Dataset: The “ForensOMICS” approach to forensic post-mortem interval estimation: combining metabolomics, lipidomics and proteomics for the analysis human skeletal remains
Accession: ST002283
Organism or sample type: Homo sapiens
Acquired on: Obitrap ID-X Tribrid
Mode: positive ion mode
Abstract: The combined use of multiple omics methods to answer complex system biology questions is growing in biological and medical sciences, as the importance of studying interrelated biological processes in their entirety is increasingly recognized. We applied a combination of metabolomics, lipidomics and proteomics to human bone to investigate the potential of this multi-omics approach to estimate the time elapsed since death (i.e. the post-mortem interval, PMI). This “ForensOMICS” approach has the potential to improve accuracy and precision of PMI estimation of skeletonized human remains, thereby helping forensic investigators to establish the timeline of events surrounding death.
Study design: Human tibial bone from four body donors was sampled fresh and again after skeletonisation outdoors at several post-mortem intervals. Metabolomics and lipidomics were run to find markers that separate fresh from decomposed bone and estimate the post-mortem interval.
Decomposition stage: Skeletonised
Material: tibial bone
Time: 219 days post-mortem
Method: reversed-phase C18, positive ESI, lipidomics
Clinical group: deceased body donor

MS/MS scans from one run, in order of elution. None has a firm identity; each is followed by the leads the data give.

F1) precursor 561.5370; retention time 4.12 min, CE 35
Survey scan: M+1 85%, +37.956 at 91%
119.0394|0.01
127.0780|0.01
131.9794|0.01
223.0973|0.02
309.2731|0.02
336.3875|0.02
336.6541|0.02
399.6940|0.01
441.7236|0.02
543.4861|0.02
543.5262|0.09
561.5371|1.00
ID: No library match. Formula: undetermined. Mass differences fit H2O to 543.5262.

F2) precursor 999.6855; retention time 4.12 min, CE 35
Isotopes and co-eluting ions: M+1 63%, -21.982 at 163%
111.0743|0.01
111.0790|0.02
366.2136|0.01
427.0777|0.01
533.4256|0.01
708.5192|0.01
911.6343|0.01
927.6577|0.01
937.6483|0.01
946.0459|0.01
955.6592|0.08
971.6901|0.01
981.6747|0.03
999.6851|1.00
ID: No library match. Formula: undetermined. Mass differences fit H2O to 981.6747, CO to 971.6901.

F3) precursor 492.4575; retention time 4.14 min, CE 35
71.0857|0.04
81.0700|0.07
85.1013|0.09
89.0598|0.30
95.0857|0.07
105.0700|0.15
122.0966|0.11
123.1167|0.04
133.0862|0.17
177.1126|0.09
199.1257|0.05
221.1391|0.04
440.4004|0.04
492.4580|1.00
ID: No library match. Formula: undetermined. Fragments with one fitting formula: 123.1167 C9H15+, 122.0966 C8H12N+, 105.0700 C8H9+, 95.0857 C7H11+, 89.0598 C4H9O2+, 85.1013 C6H13+, 81.0700 C6H9+, 71.0857 C5H11+. The spectrum may be mixed.

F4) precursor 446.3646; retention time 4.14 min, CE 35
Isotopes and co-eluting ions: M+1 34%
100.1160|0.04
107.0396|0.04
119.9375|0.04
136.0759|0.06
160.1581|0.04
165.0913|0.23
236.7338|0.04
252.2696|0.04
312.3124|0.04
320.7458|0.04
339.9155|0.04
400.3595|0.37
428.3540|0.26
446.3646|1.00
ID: Ion formula C28H48NO3+; adduct and structure open.

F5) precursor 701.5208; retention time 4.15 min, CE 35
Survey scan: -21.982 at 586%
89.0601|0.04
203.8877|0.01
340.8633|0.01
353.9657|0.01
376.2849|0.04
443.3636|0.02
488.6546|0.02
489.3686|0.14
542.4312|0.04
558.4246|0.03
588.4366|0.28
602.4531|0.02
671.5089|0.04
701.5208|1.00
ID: Best ion formula, uncertain: C38H70N4NaO6+.
Peak assignments: 701.5208 C38H70N4NaO6+ (precursor); 671.5089 C37H68N4NaO5+ loss of CH2O; 558.4246 C31H57N3NaO4+ loss of C7H13NO2; 489.3686 C29H49N2O4+; 443.3636 C28H47N2O2+; 376.2849 C23H38NO3+

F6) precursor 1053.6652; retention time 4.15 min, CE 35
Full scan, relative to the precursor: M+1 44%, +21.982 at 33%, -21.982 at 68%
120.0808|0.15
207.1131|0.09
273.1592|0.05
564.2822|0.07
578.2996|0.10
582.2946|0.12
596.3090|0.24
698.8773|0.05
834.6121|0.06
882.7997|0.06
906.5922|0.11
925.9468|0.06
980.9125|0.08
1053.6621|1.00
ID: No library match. Formula: undetermined. Fragments with one fitting formula: 120.0808 C8H10N+.

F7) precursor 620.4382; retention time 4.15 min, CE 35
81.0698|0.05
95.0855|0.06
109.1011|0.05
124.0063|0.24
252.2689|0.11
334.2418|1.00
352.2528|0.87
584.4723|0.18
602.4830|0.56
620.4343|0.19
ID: Ion formula C32H62NO10+; adduct and structure open. A better scan would help confirm this. Much of the strong signal is not assigned to this ion. The spectrum may be mixed.

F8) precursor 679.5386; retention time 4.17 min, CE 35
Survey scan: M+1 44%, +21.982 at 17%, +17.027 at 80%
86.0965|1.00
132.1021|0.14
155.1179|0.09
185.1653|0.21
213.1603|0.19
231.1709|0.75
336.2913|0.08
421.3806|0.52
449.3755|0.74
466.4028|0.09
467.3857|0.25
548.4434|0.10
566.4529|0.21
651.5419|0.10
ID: Best ion formula, uncertain: C38H71N4O6+.
Peak assignments: 651.5419 C37H71N4O5+ loss of CO; 566.4529 C32H60N3O5+ loss of C6H11NO; 548.4434 C32H58N3O4+ loss of C6H13NO2; 467.3857 C27H51N2O4+; 449.3755 C27H49N2O3+; 421.3806 C26H49N2O2+; 231.1709 C11H23N2O3+; 213.1603 C11H21N2O2+; 185.1653 C10H21N2O+; 155.1179 C8H15N2O+; 132.1021 C6H14NO2+; 86.0965 C5H12N+

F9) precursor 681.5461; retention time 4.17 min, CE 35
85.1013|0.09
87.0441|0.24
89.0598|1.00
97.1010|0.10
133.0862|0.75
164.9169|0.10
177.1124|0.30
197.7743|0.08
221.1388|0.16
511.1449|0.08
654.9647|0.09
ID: Best ion formula, uncertain: C38H71N4O6+. The selected precursor is its M+2 isotope peak. The spectrum may be mixed.

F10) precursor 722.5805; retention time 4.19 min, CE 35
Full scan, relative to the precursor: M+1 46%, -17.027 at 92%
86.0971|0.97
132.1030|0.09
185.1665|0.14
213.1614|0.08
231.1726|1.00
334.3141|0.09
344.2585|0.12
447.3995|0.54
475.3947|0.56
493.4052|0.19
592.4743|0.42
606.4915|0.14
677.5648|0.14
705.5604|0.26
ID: C40H76N5O6+; most likely C40H72N4O6 as [M+NH4]+. No structure assigned.
Peak assignments: 344.2585 C22H34NO2+; 231.1726 C14H21N3+•; 86.0971 C5H12N+

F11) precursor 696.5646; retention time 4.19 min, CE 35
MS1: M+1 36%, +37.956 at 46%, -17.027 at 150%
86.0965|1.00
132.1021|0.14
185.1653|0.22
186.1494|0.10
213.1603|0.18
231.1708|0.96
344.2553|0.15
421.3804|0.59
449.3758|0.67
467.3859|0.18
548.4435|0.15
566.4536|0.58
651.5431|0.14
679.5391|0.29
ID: C38H74N5O6+; most likely C38H70N4O6 as [M+NH4]+. No structure assigned.
Peak assignments: 679.5391 C38H71N4O6+ loss of NH3; 651.5431 C37H71N4O5+ loss of CH3NO; 566.4536 C32H60N3O5+ loss of C6H14N2O; 548.4435 C32H58N3O4+ loss of C6H16N2O2; 467.3859 C27H51N2O4+; 449.3758 C27H49N2O3+; 421.3804 C26H49N2O2+; 344.2553 C17H34N3O4+; 231.1708 C11H23N2O3+; 213.1603 C11H21N2O2+; 186.1494 C10H20NO2+; 185.1653 C10H21N2O+; 132.1021 C6H14NO2+; 86.0965 C5H12N+

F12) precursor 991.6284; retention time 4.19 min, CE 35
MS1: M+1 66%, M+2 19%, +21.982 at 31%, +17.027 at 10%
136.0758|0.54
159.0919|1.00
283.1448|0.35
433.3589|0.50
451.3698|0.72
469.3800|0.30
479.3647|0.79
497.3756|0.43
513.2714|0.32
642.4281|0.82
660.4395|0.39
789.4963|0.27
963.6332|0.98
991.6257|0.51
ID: Best ion formula, uncertain: C58H83N6O8+.
Peak assignments: 991.6257 C58H83N6O8+ (precursor); 963.6332 C57H83N6O7+ loss of CO; 789.4963 C49H65N4O5+; 642.4281 C40H56N3O4+; 513.2714 C27H37N4O6+; 497.3756 C31H49N2O3+; 479.3647 C31H47N2O2+; 469.3800 C30H49N2O2+; 451.3698 C30H47N2O+; 433.3589 C30H45N2+; 283.1448 C17H19N2O2+; 159.0919 C10H11N2+; 136.0758 C8H10NO+

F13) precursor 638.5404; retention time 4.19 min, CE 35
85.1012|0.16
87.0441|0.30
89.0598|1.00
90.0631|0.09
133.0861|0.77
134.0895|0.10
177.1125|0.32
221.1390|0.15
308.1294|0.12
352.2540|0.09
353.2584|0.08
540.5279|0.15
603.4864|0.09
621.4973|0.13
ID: Best ion formula, uncertain: C38H72NO6+.
Peak assignments: 87.0441 C4H7O2+; 85.1012 C6H13+

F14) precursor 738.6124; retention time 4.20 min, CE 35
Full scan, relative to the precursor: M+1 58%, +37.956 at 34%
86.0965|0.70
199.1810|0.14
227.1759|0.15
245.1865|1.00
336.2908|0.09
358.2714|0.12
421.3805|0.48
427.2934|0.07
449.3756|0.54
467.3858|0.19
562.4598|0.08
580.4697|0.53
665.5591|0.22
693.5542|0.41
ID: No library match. Formula: undetermined. Mass differences fit C2H7N to 693.5542. Fragments with one fitting formula: 86.0965 C5H12N+.

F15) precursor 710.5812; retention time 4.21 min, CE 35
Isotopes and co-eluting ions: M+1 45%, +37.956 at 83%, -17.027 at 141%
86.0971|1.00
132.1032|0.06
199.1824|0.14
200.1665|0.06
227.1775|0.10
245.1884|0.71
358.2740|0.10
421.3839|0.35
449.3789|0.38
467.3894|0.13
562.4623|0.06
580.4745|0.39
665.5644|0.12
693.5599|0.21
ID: C39H76N5O6+; most likely C39H72N4O6 as [M+NH4]+. No structure assigned. This ion alone may not settle the call.
Peak assignments: 358.2740 C23H36NO2+; 245.1884 C15H23N3+•; 86.0971 C5H12N+

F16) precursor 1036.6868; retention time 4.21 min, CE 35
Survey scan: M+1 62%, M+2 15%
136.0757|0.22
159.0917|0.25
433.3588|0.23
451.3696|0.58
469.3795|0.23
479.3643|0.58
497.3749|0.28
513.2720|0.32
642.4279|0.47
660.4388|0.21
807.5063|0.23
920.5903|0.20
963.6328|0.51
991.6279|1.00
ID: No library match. Formula: undetermined. Mass differences fit C2H7N to 991.6279. Fragments with one fitting formula: 159.0917 C10H11N2+, 136.0757 C8H10NO+.

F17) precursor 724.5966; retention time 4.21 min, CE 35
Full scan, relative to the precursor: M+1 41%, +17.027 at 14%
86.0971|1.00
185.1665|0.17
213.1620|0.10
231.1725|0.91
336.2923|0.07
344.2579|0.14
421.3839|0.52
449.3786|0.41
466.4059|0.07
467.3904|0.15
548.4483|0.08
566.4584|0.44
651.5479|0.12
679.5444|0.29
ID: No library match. Formula: undetermined. Fragments with one fitting formula: 86.0971 C5H12N+.

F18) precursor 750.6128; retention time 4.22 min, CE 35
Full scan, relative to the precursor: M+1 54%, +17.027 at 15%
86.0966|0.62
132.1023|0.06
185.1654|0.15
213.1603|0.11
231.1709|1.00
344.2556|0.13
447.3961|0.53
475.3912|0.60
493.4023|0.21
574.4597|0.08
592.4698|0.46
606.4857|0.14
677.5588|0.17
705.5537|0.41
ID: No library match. Formula: undetermined. Mass differences fit C2H7N to 705.5537. Fragments with one fitting formula: 132.1023 C6H14NO2+, 86.0966 C5H12N+.

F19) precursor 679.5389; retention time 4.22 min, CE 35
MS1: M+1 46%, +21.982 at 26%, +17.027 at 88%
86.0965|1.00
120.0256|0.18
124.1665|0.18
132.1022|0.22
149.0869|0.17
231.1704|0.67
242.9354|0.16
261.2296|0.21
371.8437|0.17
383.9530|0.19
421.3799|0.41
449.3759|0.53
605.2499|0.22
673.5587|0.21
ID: Best ion formula, uncertain: C38H71N4O6+. A better scan would help confirm this.
Peak assignments: 421.3799 C26H49N2O2+; 261.2296 C12H29N4O2+; 231.1704 C11H23N2O3+; 132.1022 C6H14NO2+; 86.0965 C5H12N+

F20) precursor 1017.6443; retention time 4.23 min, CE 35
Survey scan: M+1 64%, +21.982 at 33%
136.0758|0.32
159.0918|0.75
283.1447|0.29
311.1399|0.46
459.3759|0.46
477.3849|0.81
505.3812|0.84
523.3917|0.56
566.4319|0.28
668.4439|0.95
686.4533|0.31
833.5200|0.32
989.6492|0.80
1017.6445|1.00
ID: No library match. Formula: undetermined. Mass differences fit CO to 989.6492. Fragments with one fitting formula: 159.0918 C10H11N2+, 136.0758 C8H10NO+.

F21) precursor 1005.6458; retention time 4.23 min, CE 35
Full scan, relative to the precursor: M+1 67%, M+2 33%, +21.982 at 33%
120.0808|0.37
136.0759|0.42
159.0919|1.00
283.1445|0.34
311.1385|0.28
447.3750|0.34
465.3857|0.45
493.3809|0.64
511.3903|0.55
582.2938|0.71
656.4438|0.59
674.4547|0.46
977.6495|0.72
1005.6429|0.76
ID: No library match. Formula: undetermined. Mass differences fit CO to 977.6495. Fragments with one fitting formula: 159.0919 C10H11N2+, 136.0759 C8H10NO+, 120.0808 C8H10N+.

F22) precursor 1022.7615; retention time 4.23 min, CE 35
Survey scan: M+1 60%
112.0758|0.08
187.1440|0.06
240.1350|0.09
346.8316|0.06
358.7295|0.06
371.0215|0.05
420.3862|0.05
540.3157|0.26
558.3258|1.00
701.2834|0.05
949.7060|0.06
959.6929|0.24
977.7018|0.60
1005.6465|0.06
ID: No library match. Formula: undetermined. Mass differences fit C2H7N to 977.7018. Fragments with one fitting formula: 112.0758 C6H10NO+.

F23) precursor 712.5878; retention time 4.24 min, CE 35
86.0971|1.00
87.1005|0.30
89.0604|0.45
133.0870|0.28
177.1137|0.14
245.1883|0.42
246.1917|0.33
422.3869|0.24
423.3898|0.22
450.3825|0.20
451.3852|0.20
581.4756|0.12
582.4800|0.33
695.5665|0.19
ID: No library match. Formula: undetermined. The spectrum may be mixed.

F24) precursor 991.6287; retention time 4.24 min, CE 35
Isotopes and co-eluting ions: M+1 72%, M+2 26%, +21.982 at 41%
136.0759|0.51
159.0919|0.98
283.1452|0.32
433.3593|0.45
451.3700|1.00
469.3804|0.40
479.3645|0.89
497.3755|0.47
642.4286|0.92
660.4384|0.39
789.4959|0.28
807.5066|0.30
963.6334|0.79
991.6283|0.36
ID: Best ion formula, uncertain: C58H83N6O8+.
Peak assignments: 991.6283 C58H83N6O8+ (precursor); 963.6334 C57H83N6O7+ loss of CO; 807.5066 C49H67N4O6+ loss of C9H16N2O2; 789.4959 C49H65N4O5+; 660.4384 C40H58N3O5+; 497.3755 C31H49N2O3+; 479.3645 C31H47N2O2+; 469.3804 C30H49N2O2+; 451.3700 C30H47N2O+; 433.3593 C30H45N2+; 283.1452 C17H19N2O2+; 159.0919 C10H11N2+; 136.0759 C8H10NO+

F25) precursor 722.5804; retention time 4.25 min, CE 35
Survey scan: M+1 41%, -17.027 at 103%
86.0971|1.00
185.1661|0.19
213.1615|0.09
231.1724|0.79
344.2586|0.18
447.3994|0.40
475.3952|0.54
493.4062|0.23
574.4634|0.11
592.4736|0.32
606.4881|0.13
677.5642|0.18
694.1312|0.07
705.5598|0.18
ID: C40H76N5O6+; most likely C40H72N4O6 as [M+NH4]+. No structure assigned.
Peak assignments: 344.2586 C22H34NO2+; 231.1724 C14H21N3+•; 86.0971 C5H12N+

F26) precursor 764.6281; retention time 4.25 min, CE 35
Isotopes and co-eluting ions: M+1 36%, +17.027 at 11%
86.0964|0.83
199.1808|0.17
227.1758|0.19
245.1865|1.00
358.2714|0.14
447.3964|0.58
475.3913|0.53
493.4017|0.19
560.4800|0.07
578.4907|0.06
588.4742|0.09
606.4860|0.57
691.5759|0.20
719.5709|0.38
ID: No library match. Formula: undetermined. Mass differences fit C2H7N to 719.5709. Fragments with one fitting formula: 86.0964 C5H12N+.

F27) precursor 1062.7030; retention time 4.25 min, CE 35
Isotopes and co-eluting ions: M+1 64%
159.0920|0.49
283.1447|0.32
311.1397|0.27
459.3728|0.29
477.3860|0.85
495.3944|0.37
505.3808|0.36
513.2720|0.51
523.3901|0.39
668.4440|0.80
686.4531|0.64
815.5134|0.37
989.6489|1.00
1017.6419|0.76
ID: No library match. Formula: undetermined. Mass differences fit C2H7N to 1017.6419. Fragments with one fitting formula: 159.0920 C10H11N2+.

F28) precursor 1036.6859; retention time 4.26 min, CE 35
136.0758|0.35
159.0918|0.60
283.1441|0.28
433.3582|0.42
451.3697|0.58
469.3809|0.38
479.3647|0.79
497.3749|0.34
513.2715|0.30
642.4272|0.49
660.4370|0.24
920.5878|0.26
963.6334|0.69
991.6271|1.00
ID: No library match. Formula: undetermined. Mass differences fit C2H7N to 991.6271. Fragments with one fitting formula: 159.0918 C10H11N2+, 136.0758 C8H10NO+.

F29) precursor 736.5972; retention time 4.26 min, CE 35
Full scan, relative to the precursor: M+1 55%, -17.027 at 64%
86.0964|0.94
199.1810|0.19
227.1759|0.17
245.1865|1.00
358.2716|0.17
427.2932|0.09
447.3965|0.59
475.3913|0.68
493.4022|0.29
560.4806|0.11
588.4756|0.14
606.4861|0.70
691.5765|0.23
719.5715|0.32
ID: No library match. Candidate ion formulas, none certain: C44H79N3NaO4+, score 0.08. Mass differences fit NH3 to 719.5715, CH3NO to 691.5765. Fragments with one fitting formula: 86.0964 C5H12N+.
